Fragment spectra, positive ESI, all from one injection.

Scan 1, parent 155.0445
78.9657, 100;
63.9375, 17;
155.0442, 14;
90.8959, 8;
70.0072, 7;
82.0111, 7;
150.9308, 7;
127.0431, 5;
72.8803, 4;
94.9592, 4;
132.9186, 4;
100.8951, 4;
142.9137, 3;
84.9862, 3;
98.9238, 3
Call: Reads as inorganic or metal-containing ion. RT = 0.4 min

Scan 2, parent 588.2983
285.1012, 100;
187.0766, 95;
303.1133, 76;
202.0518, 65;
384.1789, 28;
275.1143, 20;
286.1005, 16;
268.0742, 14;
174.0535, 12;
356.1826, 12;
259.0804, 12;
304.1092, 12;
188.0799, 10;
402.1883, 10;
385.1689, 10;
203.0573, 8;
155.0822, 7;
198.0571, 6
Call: Tentative formulas, best first: C30H47NNaO7S+, score 0.09. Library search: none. RT = 1.1 min

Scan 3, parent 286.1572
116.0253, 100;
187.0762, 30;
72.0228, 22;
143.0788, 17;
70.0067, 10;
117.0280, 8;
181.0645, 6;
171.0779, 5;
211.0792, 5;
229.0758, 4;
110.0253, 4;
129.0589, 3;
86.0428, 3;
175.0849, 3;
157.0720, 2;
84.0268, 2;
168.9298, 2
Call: Tentative formulas, best first: C16H20N3O2+, score 0.10. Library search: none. RT = 0.5 min

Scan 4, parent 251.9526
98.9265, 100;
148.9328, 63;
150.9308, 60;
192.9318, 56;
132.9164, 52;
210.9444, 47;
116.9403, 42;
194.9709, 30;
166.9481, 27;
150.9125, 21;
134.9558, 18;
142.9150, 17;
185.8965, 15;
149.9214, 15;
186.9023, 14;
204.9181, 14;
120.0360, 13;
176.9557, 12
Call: Reads as inorganic or metal-containing ion. RT = 0.8 min

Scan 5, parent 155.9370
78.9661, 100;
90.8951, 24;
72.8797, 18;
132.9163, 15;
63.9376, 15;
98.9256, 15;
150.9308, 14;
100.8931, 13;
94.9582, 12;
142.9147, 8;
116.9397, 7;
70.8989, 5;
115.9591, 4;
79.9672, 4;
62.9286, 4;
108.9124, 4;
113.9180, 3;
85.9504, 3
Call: Reads as inorganic or metal-containing ion. RT = 0.7 min

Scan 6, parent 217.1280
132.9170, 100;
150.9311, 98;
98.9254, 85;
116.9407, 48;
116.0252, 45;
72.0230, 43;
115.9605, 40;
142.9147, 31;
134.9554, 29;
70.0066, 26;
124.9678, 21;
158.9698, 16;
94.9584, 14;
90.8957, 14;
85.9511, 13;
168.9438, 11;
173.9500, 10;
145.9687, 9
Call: Reads as inorganic or metal-containing ion. RT = 0.5 min

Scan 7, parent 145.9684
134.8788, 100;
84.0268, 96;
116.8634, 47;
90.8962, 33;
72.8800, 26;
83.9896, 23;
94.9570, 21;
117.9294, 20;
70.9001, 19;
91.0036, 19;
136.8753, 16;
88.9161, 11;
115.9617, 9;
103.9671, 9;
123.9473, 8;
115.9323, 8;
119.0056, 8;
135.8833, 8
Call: Reads as inorganic or metal-containing ion. RT = 0.3 min

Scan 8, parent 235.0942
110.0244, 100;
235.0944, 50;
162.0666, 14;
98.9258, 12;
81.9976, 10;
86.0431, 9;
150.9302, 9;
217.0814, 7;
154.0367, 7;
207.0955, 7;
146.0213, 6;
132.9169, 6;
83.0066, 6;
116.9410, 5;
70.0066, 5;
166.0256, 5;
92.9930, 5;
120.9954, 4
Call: No formula scored well. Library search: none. RT = 0.3 min

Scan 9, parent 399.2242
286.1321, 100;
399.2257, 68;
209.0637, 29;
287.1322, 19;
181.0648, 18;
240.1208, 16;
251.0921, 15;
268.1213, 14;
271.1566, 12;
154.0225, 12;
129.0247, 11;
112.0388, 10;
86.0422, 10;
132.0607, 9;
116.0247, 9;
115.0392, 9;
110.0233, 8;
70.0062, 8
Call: No formula scored well. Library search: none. RT = 2.2 min

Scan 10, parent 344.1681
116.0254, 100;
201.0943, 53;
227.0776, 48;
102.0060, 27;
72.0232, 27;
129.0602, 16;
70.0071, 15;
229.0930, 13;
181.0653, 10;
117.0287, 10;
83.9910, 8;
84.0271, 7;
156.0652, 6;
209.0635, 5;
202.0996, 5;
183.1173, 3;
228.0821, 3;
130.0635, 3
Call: Tentative formulas, best first: C20H26NO2S+, score 0.29. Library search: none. RT = 0.6 min

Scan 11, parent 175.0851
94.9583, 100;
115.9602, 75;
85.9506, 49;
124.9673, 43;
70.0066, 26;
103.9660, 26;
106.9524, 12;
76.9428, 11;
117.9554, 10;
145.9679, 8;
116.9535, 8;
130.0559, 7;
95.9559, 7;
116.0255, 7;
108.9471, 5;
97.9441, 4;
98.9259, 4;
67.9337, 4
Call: Reads as inorganic or metal-containing ion. RT = 0.3 min

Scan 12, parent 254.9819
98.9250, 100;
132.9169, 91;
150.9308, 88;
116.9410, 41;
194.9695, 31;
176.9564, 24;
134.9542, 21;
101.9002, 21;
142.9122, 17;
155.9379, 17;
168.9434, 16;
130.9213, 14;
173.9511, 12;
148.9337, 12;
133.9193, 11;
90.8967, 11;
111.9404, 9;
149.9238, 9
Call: Reads as inorganic or metal-containing ion. RT = 1.4 min

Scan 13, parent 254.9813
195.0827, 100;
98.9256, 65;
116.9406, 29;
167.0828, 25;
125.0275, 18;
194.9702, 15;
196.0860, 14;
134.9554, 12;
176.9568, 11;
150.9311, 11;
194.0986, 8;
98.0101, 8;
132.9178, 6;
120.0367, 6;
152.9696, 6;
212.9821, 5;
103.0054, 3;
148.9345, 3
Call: Reads as inorganic or metal-containing ion. RT = 0.4 min

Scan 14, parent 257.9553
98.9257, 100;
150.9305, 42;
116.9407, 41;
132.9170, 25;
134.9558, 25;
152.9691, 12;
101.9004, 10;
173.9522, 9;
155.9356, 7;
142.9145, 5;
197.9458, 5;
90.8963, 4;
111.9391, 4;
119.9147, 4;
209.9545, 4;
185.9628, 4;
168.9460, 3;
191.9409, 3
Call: Reads as inorganic or metal-containing ion. A better scan would help confirm this. RT = 1.7 min

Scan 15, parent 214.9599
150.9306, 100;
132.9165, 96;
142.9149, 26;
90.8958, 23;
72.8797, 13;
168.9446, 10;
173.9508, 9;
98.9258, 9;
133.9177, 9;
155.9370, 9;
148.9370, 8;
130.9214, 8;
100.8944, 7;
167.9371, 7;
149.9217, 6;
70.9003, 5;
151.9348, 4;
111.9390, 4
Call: Reads as inorganic or metal-containing ion. RT = 2.1 min

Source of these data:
Organism or sample type: Bacteroides thetaiotaomicron
Instrument: impact HD
Extract: 50% methanol-water
Strain: VPI-5482
Setting: anaerobic
Time: 48 h
Treatment: chemical mixture
Medium: diluted BHI
Project: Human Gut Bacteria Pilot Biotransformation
